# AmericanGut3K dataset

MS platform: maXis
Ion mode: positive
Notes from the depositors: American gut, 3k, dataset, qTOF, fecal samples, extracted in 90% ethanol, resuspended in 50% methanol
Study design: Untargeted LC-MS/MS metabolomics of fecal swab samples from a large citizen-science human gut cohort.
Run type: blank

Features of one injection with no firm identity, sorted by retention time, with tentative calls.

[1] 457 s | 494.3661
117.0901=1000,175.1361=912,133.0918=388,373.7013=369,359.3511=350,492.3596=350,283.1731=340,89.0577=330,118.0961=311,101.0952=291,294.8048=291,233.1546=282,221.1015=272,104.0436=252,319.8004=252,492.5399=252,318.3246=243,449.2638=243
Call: Ion formula probably C29H52NO3S+. A better scan would help confirm this.

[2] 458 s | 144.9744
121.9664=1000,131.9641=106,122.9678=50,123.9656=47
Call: Likely inorganic or metal-containing ion.

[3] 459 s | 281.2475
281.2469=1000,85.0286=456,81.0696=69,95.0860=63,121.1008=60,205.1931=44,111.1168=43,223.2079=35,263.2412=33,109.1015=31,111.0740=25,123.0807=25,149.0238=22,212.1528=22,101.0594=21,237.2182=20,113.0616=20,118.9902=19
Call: C18H33O2+; most likely C18H32O2 as [M+H]+. No structure assigned.
Peak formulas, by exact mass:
81.0696 C6H9+
85.0286 C4H5O2+
95.0860 C7H11+
101.0594 C5H9O2+
109.1015 C8H13+
111.1168 C8H15+
121.1008 C9H13+
123.0807 C8H11O+
281.2469 precursor
Chance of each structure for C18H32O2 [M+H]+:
0.14 CCCCCCCCCCCCC1CC(=O)C=C(C)O1 (in silico)
0.04 5,5-dihexylcyclohexane-1,3-dione, CCCCCCC1(CCCCCC)CC(=O)CC(=O)C1
0.82 something else

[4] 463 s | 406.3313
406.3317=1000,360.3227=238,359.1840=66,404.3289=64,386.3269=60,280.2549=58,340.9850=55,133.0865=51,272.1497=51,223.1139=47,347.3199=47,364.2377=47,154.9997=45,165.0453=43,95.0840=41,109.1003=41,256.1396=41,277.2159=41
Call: Fragments with one fitting formula: 133.0865 C6H13O3+, 109.1003 C8H13+. Possible markers: 133.0865 (polyethylene glycol unit). Formula: undetermined. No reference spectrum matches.

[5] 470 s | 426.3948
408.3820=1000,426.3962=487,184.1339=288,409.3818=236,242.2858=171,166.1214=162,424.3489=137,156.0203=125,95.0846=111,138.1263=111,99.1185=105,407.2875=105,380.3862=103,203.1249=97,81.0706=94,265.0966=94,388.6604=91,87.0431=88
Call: Ion formula probably C26H52NO3+.
Peak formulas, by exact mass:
81.0706 C6H9+
87.0431 C4H7O2+
95.0846 C7H11+
166.1214 C10H16NO+
184.1339 C10H18NO2+
380.3862 C25H50NO+
408.3820 C26H50NO2+
426.3962 precursor

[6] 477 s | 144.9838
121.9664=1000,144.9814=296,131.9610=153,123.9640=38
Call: Likely inorganic or metal-containing ion.

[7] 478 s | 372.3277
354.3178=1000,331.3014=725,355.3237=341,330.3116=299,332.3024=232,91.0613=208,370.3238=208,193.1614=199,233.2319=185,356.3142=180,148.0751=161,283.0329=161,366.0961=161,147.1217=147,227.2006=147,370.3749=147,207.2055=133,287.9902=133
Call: Precursor loses H2O to 354.3178. Formula: undetermined. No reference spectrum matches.

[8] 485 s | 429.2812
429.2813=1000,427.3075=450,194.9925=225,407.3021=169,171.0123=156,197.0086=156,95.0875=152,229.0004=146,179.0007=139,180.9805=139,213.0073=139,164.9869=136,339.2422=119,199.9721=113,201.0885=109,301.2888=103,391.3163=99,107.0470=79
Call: Ion formula probably C21H42NaO7+. This ion alone may not settle the call. Some main peaks are unassigned, so the spectrum may be mixed.

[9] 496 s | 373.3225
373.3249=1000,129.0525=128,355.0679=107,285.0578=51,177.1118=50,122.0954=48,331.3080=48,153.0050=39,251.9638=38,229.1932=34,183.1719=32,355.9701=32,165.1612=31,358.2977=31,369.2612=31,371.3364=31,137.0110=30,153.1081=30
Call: Fragments with one fitting formula: 122.0954 C8H12N+. Formula: undetermined. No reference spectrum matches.

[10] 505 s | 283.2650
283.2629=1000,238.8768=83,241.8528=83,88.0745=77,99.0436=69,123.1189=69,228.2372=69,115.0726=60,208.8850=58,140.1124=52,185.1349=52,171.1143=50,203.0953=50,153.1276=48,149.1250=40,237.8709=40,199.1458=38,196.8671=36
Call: Ion formula probably C18H35O2+. A better scan would help confirm this.

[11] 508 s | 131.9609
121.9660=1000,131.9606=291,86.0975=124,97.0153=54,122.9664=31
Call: Likely inorganic or metal-containing ion.

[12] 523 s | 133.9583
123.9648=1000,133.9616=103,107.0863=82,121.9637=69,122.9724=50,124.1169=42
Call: Likely inorganic or metal-containing ion.

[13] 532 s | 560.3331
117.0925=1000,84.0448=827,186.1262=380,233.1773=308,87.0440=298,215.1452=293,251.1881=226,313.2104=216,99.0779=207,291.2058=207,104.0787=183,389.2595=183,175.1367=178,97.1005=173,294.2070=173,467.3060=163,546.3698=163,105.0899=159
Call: Fragments with one fitting formula: 105.0899 C5H13O2+, 97.1005 C7H13+, 87.0440 C4H7O2+, 84.0448 C4H6NO+. Possible markers: 84.0448 (glutamate or glutamine fragment). Formula: undetermined. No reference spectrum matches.

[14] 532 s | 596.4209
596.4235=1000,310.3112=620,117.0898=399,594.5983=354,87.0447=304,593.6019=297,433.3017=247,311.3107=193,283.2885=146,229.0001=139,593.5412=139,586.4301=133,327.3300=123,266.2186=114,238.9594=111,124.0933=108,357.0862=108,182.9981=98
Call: Fragments with one fitting formula: 87.0447 C4H7O2+. Formula: undetermined. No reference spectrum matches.

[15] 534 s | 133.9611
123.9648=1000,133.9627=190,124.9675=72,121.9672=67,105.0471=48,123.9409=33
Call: Likely inorganic or metal-containing ion.

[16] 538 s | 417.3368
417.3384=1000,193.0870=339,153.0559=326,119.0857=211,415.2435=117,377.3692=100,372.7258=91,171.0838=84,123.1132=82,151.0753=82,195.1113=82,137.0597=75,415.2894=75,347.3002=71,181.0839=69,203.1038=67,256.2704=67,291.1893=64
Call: Ion formula probably C27H45O3+. A better scan would help confirm this.

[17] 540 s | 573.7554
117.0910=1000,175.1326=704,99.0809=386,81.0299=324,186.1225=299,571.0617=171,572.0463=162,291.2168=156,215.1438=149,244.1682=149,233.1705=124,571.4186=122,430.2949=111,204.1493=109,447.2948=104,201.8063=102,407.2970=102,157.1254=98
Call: Fragments with one fitting formula: 117.0910 C6H13O2+, 99.0809 C6H11O+. Formula: undetermined. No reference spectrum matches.

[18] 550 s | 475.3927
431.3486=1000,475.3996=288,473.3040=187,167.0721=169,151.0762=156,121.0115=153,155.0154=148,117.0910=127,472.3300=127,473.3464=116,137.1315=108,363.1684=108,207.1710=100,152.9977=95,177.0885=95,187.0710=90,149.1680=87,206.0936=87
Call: Fragments with one fitting formula: 137.1315 C10H17+, 117.0910 C6H13O2+. Formula: undetermined. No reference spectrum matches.

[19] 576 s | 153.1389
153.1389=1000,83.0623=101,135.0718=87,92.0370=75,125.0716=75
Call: Ion formula probably C9H17N2+.

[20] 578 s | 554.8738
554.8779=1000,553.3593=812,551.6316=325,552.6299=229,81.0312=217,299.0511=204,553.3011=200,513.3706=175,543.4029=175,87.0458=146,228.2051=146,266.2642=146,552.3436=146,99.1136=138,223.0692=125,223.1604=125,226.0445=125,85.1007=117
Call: Fragments with one fitting formula: 85.1007 C6H13+. Formula: undetermined. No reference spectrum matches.

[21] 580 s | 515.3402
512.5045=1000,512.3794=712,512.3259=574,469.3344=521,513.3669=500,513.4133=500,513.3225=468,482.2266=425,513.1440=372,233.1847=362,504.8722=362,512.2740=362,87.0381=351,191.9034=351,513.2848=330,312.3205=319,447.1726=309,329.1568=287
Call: Precursor loses CH2O2 to 469.3344. Formula: undetermined. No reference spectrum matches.

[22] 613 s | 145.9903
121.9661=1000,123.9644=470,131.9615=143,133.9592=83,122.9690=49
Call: Likely inorganic or metal-containing ion.

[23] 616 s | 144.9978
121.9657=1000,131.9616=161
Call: Likely inorganic or metal-containing ion.

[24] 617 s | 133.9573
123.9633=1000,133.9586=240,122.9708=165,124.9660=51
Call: Likely inorganic or metal-containing ion.

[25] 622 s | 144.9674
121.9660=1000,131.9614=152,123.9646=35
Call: Likely inorganic or metal-containing ion.

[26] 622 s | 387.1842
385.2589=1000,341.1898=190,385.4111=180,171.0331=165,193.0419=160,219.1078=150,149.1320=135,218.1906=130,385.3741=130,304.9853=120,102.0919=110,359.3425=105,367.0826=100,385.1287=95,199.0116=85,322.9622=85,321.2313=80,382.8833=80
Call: Fragments with one fitting formula: 149.1320 C11H17+, 102.0919 C5H12NO+. Formula: undetermined. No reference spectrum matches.

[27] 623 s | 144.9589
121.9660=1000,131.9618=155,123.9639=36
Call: Likely inorganic or metal-containing ion.
